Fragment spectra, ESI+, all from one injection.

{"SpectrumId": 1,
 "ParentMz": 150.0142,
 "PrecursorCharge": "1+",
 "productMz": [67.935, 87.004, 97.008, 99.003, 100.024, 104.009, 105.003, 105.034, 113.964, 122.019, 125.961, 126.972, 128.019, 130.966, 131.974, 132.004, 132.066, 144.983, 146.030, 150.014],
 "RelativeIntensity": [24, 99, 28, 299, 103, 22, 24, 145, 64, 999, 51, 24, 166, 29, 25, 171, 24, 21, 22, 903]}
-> Precursor loses H2O to 132.004, CO to 122.019. Eluted at 2.7 min.

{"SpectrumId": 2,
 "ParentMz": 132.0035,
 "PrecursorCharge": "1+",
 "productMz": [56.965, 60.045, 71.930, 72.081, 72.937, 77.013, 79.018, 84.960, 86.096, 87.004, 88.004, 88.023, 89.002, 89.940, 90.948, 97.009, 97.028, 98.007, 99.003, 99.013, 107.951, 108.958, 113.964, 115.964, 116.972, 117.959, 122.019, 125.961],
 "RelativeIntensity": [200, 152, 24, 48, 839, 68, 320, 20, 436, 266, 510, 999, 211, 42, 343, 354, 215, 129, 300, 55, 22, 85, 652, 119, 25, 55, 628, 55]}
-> Not annotated. Eluted at 2.8 min.

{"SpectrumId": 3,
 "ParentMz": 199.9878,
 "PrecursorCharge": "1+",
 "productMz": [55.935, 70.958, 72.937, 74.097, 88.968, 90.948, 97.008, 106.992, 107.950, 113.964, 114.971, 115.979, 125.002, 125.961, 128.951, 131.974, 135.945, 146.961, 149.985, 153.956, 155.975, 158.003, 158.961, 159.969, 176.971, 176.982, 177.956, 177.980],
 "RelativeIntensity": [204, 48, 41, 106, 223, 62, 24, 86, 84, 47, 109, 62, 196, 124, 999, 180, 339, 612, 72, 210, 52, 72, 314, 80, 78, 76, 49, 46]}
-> Reads as inorganic or metal-containing ion. Eluted at 2.8 min.

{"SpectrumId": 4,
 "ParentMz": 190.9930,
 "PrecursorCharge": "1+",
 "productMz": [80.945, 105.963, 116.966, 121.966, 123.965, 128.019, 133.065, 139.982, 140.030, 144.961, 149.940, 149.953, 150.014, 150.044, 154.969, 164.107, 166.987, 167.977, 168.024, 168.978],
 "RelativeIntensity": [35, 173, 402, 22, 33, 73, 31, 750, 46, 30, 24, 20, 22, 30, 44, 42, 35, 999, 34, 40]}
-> Reads as inorganic or metal-containing ion. Eluted at 2.8 min.

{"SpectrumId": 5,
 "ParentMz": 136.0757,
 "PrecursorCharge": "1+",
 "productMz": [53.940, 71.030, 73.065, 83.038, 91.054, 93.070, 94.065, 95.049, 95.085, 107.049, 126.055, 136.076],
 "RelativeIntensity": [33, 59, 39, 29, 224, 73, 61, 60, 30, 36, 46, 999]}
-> Composition C8H10NO+; not identified further. A better scan would help confirm this. Eluted at 2.8 min.
Assigned peaks: m/z 136.076 C8H10NO+ (precursor); m/z 107.049 C7H7O+ loss of CH3N; m/z 95.049 C6H7O+ loss of C2H3N; m/z 94.065 C6H8N+ loss of C2H2O; m/z 93.070 C7H9+ loss of HNCO; m/z 91.054 C7H7+ loss of CH3NO

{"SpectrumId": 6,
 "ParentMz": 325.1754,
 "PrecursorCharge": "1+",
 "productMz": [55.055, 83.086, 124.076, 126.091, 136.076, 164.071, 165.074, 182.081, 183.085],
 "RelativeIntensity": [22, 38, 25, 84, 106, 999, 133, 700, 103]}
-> Best ion formula, uncertain: C16H25N2O5+. The call may need more than this one scan. Eluted at 2.8 min.
Assigned peaks: m/z 182.081 C9H12NO3+; m/z 164.071 C9H10NO2+; m/z 136.076 C8H10NO+; m/z 126.091 C7H12NO+

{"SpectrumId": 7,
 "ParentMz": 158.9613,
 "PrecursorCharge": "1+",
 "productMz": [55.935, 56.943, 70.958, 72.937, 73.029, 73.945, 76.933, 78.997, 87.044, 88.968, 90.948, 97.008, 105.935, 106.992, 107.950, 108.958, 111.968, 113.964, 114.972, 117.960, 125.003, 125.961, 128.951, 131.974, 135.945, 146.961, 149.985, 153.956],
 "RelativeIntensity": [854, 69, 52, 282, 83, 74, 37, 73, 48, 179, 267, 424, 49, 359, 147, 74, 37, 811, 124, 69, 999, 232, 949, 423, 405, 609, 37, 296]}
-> Reads as inorganic or metal-containing ion. Eluted at 2.9 min.

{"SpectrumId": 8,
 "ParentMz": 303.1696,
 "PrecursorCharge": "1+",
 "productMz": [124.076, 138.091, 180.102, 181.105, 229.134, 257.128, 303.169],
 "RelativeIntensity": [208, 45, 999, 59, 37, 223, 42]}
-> Best ion formula, uncertain: C17H23N2O3+. Eluted at 2.9 min.
Assigned peaks: m/z 303.169 C17H23N2O3+ (precursor); m/z 257.128 C15H17N2O2+ loss of C2H6O; m/z 180.102 C10H14NO2+; m/z 138.091 C8H12NO+; m/z 124.076 C7H10NO+

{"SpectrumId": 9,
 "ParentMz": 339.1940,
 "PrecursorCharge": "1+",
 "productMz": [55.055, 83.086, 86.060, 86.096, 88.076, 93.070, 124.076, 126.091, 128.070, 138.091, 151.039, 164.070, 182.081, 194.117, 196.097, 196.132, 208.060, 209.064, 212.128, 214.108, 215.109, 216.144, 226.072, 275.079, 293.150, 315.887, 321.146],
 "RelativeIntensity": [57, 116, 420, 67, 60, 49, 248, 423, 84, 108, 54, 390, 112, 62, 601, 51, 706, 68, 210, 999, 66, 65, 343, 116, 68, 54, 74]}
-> Best ion formula, uncertain: C20H28NaO3+. Another ion of the same compound would help confirm this. Much of the strong signal is not assigned to this ion. Eluted at 3.0 min.

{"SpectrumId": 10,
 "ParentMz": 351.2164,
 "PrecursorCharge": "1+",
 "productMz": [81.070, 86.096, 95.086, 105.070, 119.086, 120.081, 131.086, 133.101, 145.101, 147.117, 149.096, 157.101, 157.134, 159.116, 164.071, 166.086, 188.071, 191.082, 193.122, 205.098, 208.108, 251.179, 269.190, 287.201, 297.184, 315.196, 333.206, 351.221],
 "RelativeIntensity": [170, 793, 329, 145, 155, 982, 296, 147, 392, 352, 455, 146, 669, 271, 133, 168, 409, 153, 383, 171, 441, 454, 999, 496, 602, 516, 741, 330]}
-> Precursor loses H2O to 333.206, 2 H2O to 315.196, 3 H2O to 297.184, CH2O2 + H2O to 287.201. Small ions: 159.116 C12H15+, 157.134 C8H17N2O+, 157.101 C12H13+, 149.096 C10H13O+, 147.117 C11H15+, 145.101 C11H13+, 133.101 C10H13+, 131.086 C10H11+, 120.081 C8H10N+, 119.086 C9H11+, 105.070 C8H9+, 95.086 C7H11+, 86.096 C5H12N+, 81.070 C6H9+. Eluted at 3.0 min.

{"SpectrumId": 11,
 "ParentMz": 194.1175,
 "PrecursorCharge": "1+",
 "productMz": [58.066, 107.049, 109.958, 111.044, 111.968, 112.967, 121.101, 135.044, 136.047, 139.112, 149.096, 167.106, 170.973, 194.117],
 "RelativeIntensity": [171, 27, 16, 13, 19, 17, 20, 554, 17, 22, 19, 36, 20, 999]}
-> Tentatively (4-carboxyphenyl)methyl-trimethylazanium, C[N+](C)(C)Cc1ccc(C(=O)O)cc1 (C11H16NO2, [M]+). Eluted at 3.1 min.
Assigned peaks: m/z 194.117 C11H16NO2+ (precursor); m/z 167.106 C10H15O2+ loss of HCN; m/z 135.044 C8H7O2+ loss of C3H9N; m/z 107.049 C7H7O+ loss of C4H9NO; m/z 58.066 C3H8N+
Structure candidates for C11H16NO2 [M]+, most likely first: (4-carboxyphenyl)methyl-trimethylazanium, C[N+](C)(C)Cc1ccc(C(=O)O)cc1: 56%; (3-carboxyphenyl)methyl-trimethylazanium, C[N+](C)(C)Cc1cccc(C(=O)O)c1: 6%; none of these: 38%

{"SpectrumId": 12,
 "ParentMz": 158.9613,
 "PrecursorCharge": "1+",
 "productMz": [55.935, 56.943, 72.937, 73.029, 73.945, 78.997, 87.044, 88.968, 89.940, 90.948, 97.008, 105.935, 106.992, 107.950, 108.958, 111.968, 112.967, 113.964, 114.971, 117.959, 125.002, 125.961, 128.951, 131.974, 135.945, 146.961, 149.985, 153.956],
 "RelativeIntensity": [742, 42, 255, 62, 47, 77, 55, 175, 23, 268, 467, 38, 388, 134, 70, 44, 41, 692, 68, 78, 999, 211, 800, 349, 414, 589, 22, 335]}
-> Reads as inorganic or metal-containing ion. Eluted at 3.1 min.

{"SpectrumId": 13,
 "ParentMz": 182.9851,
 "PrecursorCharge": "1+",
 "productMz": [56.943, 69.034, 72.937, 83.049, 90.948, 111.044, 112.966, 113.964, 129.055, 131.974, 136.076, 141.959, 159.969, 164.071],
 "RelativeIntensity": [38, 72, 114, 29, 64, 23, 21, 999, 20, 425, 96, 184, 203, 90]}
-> Reads as inorganic or metal-containing ion. Eluted at 3.1 min.

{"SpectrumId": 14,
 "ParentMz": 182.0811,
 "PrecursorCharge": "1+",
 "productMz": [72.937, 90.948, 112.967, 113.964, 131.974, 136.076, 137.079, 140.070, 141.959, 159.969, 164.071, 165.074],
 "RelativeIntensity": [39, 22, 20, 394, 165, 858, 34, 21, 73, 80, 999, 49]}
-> C9H12NO3+; most likely C9H11NO3 as [M+H]+. No structure assigned. Eluted at 3.1 min.
Assigned peaks: m/z 164.071 C9H10NO2+ loss of H2O; m/z 136.076 C8H10NO+ loss of CH2O2

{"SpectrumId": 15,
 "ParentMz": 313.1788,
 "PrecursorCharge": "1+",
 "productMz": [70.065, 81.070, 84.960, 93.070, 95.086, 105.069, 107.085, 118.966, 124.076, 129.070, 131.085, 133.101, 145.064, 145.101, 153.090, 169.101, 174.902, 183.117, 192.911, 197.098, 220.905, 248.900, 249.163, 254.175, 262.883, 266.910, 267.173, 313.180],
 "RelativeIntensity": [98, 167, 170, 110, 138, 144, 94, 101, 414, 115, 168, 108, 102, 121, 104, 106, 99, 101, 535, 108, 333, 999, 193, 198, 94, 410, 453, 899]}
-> Best ion formula, uncertain: C20H25O3+. A better scan would help confirm this. Much of the strong signal is not assigned to this ion. Eluted at 3.1 min.

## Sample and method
Source: Mus musculus
Mass spectrometer: Q Exactive
Preparation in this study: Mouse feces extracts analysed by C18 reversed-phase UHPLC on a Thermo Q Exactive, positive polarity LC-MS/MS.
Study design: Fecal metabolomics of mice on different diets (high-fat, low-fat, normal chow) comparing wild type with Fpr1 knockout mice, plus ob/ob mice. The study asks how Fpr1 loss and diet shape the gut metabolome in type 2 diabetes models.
Genotype: wild type
Medium: high-fat diet
Material: feces
Dataset: SEED - Fpr1
MassIVE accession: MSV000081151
